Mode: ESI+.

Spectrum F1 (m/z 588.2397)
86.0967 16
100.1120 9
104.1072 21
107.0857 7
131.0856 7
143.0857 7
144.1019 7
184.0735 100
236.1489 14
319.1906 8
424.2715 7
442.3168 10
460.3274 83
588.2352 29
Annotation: By mass alone: 144.1019 C7H14NO2+, 143.0857 C11H11+, 131.0856 C10H11+, 107.0857 C8H11+, 104.1072 C5H14NO+, 100.1120 C6H14N+, 86.0967 C5H12N+. Possible markers: 104.1072 (choline). Eluted at 506 s.

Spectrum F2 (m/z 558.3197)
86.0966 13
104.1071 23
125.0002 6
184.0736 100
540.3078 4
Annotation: Tentatively the lipid LPC 20:5;O (C28H48NO8P, [M+H]+). Eluted at 510 s.
Annotated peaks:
  86.0966 C5H12N+
  104.1071 C5H14NO+
  125.0002 C2H6O4P+
  184.0736 C5H15NO4P+
  540.3078 C28H47NO7P+ (loss of H2O)

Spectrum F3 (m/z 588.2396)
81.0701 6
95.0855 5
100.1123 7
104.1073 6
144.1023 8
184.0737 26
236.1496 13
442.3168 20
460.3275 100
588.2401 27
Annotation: By mass alone: 144.1023 C7H14NO2+, 104.1073 C5H14NO+, 100.1123 C6H14N+, 95.0855 C7H11+, 81.0701 C6H9+. Eluted at 513 s.

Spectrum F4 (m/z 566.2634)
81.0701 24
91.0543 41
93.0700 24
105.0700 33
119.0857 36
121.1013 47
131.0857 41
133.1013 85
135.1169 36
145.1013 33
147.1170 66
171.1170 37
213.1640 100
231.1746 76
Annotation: Tentatively the lipid SQMG 16:4 (C25H40O11S, [M+NH4]+). Eluted at 527 s.
Annotated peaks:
  81.0701 C6H9+
  91.0543 C7H7+
  93.0700 C7H9+
  105.0700 C8H9+
  119.0857 C9H11+
  121.1013 C9H13+
  131.0857 C10H11+
  133.1013 C10H13+
  135.1169 C10H15+
  145.1013 C11H13+
  147.1170 C11H15+
  171.1170 C13H15+
  213.1640 C16H21+
  231.1746 C16H23O+

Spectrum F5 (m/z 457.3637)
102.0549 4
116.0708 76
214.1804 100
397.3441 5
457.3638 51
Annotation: Likely formula C25H48N2O5 ([M+H]+, ion C25H49N2O5+). Eluted at 530 s.
Annotated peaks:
  102.0549 C4H8NO2+
  116.0708 C5H10NO2+
  214.1804 C12H24NO2+
  397.3441 C23H45N2O3+ (loss of C2H4O2)
  457.3638 precursor

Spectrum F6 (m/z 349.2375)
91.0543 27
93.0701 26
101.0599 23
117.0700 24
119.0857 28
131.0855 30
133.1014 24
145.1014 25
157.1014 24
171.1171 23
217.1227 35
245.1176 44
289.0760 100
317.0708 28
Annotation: The ion is C21H33O4+. Eluted at 552 s.
Annotated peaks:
  91.0543 C7H7+
  93.0701 C7H9+
  101.0599 C5H9O2+
  117.0700 C9H9+
  119.0857 C9H11+
  131.0855 C10H11+
  133.1014 C10H13+
  145.1014 C11H13+
  157.1014 C12H13+
  171.1171 C13H15+
  217.1227 C14H17O2+

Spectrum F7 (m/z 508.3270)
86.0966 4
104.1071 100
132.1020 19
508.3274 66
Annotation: [M+H]+ of C28H45NO7; probably CCC=CCC=CCC=CCC=CCC=CCC(=O)OCC(O)COC(OCC[N+](C)(C)C)C(=O)[O-] or a near isomer. Eluted at 554 s.
Annotated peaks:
  86.0966 C5H12N+
  104.1071 C5H14NO+
  132.1020 C6H14NO2+
  508.3274 precursor
Ranked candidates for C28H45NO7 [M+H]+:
  CCC=CCC=CCC=CCC=CCC=CCC(=O)OCC(O)COC(OCC[N+](C)(C)C)C(=O)[O-], p=71%
  other, p=29%

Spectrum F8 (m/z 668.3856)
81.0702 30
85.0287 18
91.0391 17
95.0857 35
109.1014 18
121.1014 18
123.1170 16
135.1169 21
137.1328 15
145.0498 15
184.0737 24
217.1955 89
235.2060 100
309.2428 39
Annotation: Tentative composition C31H58NO14+. Eluted at 555 s.
Annotated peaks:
  81.0702 C6H9+
  85.0287 C4H5O2+
  91.0391 C3H7O3+
  95.0857 C7H11+
  109.1014 C8H13+
  121.1014 C9H13+
  123.1170 C9H15+
  135.1169 C10H15+
  137.1328 C10H17+
  145.0498 C6H9O4+
  184.0737 C9H12O4+•
  217.1955 C16H25+
  235.2060 C16H27O+
  309.2428 C19H33O3+

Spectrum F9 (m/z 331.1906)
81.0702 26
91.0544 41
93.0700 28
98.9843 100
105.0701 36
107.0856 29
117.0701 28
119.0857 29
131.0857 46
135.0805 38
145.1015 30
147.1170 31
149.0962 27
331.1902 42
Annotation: The ion is C20H27O4+. Eluted at 560 s.
Annotated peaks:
  81.0702 C6H9+
  91.0544 C7H7+
  93.0700 C7H9+
  105.0701 C8H9+
  107.0856 C8H11+
  117.0701 C9H9+
  119.0857 C9H11+
  131.0857 C10H11+
  135.0805 C9H11O+
  145.1015 C11H13+
  147.1170 C11H15+
  149.0962 C10H13O+
  331.1902 precursor

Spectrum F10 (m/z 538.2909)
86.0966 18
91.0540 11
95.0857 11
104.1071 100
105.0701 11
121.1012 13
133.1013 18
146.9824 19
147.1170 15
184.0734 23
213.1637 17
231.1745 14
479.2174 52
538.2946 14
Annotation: Likely formula C26H46NO7P ([M+Na]+, ion C26H46NNaO7P+). This scan alone may not settle the call. Eluted at 561 s.
Annotated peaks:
  86.0966 C5H12N+
  91.0540 C7H7+
  95.0857 C7H11+
  104.1071 C5H14NO+
  105.0701 C8H9+
  121.1012 C9H13+
  133.1013 C10H13+
  146.9824 C2H5NaO4P+
  147.1170 C11H15+
  213.1637 C16H21+
  231.1745 C16H23O+
  479.2174 C23H37NaO7P+ (loss of C3H9N)
  538.2946 precursor

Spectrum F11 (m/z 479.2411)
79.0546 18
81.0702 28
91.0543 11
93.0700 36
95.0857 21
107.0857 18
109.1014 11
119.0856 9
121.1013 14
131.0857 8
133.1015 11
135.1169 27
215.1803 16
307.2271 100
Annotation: Likely the lipid LPG 16:3 (C22H39O9P, [M+H]+). Eluted at 565 s.
Annotated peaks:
  79.0546 C6H7+
  81.0702 C6H9+
  91.0543 C7H7+
  93.0700 C7H9+
  95.0857 C7H11+
  107.0857 C8H11+
  109.1014 C8H13+
  119.0856 C9H11+
  121.1013 C9H13+
  131.0857 C10H11+
  133.1015 C10H13+
  135.1169 C10H15+
  215.1803 C16H23+
  307.2271 C19H31O3+

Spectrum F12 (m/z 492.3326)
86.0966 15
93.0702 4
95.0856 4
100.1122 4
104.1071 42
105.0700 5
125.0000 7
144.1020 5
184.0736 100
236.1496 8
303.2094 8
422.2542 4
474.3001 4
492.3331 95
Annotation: Formula candidates: C28H46NO6+ 0.73. If C28H46NO6+: assigned ions: 422.2542 C23H36NO6+, 236.1496 C10H22NO5+, 144.1020 C7H14NO2+, 105.0700 C8H9+, 104.1071 C5H14NO+, 86.0966 C5H12N+. Eluted at 566 s.

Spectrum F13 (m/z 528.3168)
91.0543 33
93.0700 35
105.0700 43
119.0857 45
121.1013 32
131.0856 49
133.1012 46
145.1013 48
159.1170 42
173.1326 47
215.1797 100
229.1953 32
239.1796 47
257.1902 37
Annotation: Tentative composition C27H46NO9+. Eluted at 570 s.
Annotated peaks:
  91.0543 C7H7+
  93.0700 C7H9+
  105.0700 C8H9+
  119.0857 C9H11+
  121.1013 C9H13+
  131.0856 C10H11+
  133.1012 C10H13+
  145.1013 C11H13+
  159.1170 C12H15+
  173.1326 C13H17+
  215.1797 C16H23+
  229.1953 C17H25+
  239.1796 C18H23+
  257.1902 C18H25O+

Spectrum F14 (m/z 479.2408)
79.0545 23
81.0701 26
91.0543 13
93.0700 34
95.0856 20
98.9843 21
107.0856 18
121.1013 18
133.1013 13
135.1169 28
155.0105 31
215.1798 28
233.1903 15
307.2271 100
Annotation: Likely the lipid LPG 16:3 (C22H39O9P, [M+H]+). Eluted at 573 s.
Annotated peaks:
  79.0545 C6H7+
  81.0701 C6H9+
  91.0543 C7H7+
  93.0700 C7H9+
  95.0856 C7H11+
  98.9843 H4O4P+
  107.0856 C8H11+
  121.1013 C9H13+
  133.1013 C10H13+
  135.1169 C10H15+
  155.0105 C3H8O5P+
  215.1798 C16H23+
  233.1903 C16H25O+
  307.2271 C19H31O3+

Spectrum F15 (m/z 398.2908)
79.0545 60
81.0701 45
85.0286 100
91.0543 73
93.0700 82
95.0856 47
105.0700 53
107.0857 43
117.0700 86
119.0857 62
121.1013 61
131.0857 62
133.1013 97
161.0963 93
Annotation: Likely formula C22H36O5 ([M+NH4]+, ion C22H40NO5+). Eluted at 585 s.
Annotated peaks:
  79.0545 C6H7+
  81.0701 C6H9+
  85.0286 C4H5O2+
  91.0543 C7H7+
  93.0700 C7H9+
  95.0856 C7H11+
  105.0700 C8H9+
  107.0857 C8H11+
  117.0700 C9H9+
  119.0857 C9H11+
  121.1013 C9H13+
  131.0857 C10H11+
  133.1013 C10H13+
  161.0963 C11H13O+

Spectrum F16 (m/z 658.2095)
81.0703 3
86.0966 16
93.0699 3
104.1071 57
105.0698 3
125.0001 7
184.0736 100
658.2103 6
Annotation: By mass alone: 104.1071 C5H14NO+, 86.0966 C5H12N+. Possible markers: 104.1071 (choline). Formula candidates: C25H41NO17P+ 0.08. Eluted at 590 s.

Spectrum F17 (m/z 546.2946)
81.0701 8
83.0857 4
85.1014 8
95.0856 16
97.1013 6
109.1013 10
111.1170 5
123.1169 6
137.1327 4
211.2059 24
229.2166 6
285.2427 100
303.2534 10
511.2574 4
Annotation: Tentatively the lipid SQMG 14:0 (C23H44O11S, [M+NH4]+). Eluted at 592 s.
Annotated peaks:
  81.0701 C6H9+
  85.1014 C6H13+
  95.0856 C7H11+
  97.1013 C7H13+
  109.1013 C8H13+
  111.1170 C8H15+
  123.1169 C9H15+
  211.2059 C14H27O+
  229.2166 C14H29O2+
  285.2427 C17H33O3+
  303.2534 C17H35O4+

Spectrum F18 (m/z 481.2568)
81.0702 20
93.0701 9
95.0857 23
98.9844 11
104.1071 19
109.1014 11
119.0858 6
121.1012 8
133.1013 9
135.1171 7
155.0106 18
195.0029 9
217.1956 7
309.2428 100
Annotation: Likely the lipid LPG 16:2 (C22H41O9P, [M+H]+). Eluted at 598 s.
Annotated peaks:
  81.0702 C6H9+
  93.0701 C7H9+
  95.0857 C7H11+
  98.9844 H4O4P+
  109.1014 C8H13+
  119.0858 C9H11+
  121.1012 C9H13+
  133.1013 C10H13+
  135.1171 C10H15+
  155.0106 C3H8O5P+
  217.1956 C16H25+
  309.2428 C19H33O3+

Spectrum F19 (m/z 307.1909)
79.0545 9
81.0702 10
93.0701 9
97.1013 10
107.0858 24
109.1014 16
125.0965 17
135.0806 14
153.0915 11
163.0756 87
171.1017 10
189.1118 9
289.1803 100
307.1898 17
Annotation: Tentatively the lipid FA 18:5;O2 (C18H26O4, [M+H]+). Eluted at 610 s.
Annotated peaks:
  79.0545 C6H7+
  81.0702 C6H9+
  93.0701 C7H9+
  97.1013 C7H13+
  107.0858 C8H11+
  109.1014 C8H13+
  125.0965 C8H13O+
  135.0806 C9H11O+
  153.0915 C9H13O2+
  163.0756 C10H11O2+
  171.1017 C9H15O3+
  189.1118 C9H17O4+
  289.1803 C18H25O3+ (loss of H2O)
  307.1898 precursor

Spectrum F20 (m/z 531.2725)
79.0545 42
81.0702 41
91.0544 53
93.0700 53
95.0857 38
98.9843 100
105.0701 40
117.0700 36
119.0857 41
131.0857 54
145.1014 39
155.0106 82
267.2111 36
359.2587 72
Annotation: Tentatively the lipid LPG 20:5 (C26H43O9P, [M+H]+). Eluted at 618 s.
Annotated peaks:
  79.0545 C6H7+
  81.0702 C6H9+
  91.0544 C7H7+
  93.0700 C7H9+
  95.0857 C7H11+
  98.9843 H4O4P+
  105.0701 C8H9+
  117.0700 C9H9+
  119.0857 C9H11+
  131.0857 C10H11+
  145.1014 C11H13+
  155.0106 C3H8O5P+
  267.2111 C20H27+
  359.2587 C23H35O3+

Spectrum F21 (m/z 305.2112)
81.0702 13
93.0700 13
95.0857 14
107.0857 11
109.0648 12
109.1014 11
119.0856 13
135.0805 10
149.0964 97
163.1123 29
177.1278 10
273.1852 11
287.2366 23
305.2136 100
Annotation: Mass differences fit CH4O to 273.1852. Formula candidates: C19H29O3+ 0.83. If C19H29O3+: main product ions: 273.1852 C18H25O2+, 177.1278 C12H17O+, 163.1123 C11H15O+, 149.0964 C10H13O+, 135.0805 C9H11O+, 119.0856 C9H11+, 109.1014 C8H13+, 109.0648 C7H9O+, 107.0857 C8H11+, 95.0857 C7H11+, 93.0700 C7H9+, 81.0702 C6H9+. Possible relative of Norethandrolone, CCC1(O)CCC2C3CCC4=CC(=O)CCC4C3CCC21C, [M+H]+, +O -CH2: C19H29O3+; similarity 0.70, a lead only. Eluted at 641 s.

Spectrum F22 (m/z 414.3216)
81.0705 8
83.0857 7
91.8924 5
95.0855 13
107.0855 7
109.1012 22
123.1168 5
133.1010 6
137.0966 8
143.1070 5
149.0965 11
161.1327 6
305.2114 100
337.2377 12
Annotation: Likely formula C23H40O5 ([M+NH4]+, ion C23H44NO5+). Some main peaks are unassigned, so the spectrum may be mixed. Eluted at 642 s.

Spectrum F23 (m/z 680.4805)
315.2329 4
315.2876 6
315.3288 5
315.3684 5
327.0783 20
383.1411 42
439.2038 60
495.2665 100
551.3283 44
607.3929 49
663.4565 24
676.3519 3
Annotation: [M+NH4]+ of C42H63O4P, probably Tris(2,4-di-tert-butylphenyl)phosphate, CC(C)(C)c1ccc(OP(=O)(Oc2ccc(C(C)(C)C)cc2C(C)(C)C)Oc2ccc(C(C)(C)C)cc2C(C)(C)C)c(C(C)(C)C)c1. Likely class: Organic phosphoric acids and derivatives. Eluted at 731 s.
Annotated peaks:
  327.0783 C18H16O4P+
  383.1411 C22H24O4P+
  439.2038 C26H32O4P+
  495.2665 C30H40O4P+
  551.3283 C34H48O4P+
  607.3929 C38H56O4P+ (loss of C4H11N)
  663.4565 C42H64O4P+ (loss of NH3)
Ranked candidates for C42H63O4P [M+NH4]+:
  Tris(2,4-di-tert-butylphenyl)phosphate, CC(C)(C)c1ccc(OP(=O)(Oc2ccc(C(C)(C)C)cc2C(C)(C)C)Oc2ccc(C(C)(C)C)cc2C(C)(C)C)c(C(C)(C)C)c1, p=83%
  other, p=17%

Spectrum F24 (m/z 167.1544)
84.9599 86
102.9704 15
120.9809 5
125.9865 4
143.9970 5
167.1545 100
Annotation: Tentative composition C10H19N2+. This spectrum alone may not be enough to confirm it. Some main peaks are unassigned, so the spectrum may be mixed. Eluted at 795 s.

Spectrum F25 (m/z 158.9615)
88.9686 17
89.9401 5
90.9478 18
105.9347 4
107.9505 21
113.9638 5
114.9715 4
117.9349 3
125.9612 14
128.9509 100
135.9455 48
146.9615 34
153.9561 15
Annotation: Likely inorganic or metal-containing ion. Eluted at 796 s.

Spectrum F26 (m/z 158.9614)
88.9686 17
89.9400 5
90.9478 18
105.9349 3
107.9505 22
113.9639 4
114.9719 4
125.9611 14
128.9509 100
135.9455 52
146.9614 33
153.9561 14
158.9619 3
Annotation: Likely inorganic or metal-containing ion. Eluted at 801 s.

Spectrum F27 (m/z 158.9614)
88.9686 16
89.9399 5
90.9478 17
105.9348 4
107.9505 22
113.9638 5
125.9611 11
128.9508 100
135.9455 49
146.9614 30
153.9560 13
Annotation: Likely inorganic or metal-containing ion. Eluted at 806 s.

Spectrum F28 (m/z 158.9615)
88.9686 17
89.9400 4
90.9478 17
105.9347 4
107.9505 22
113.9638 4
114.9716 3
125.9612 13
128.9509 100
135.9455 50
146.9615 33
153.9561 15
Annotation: Likely inorganic or metal-containing ion. Eluted at 812 s.

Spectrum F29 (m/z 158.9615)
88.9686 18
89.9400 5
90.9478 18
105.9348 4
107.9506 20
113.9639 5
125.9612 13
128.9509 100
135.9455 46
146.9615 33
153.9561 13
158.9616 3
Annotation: Likely inorganic or metal-containing ion. Eluted at 817 s.

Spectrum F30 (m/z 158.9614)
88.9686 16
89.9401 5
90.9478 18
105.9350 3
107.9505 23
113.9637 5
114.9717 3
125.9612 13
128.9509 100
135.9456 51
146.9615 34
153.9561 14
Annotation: Likely inorganic or metal-containing ion. Eluted at 822 s.

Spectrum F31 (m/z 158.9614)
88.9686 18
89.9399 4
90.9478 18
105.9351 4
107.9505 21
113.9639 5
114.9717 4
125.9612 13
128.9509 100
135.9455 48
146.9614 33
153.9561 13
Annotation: Likely inorganic or metal-containing ion. Eluted at 828 s.

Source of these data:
Source given for the study: Ocean Environmental Samples
Instrument: Q Exactive
Method: Q Exactive
Title: 220420 EcoHABMBARI0421 EnvMetabOrbi
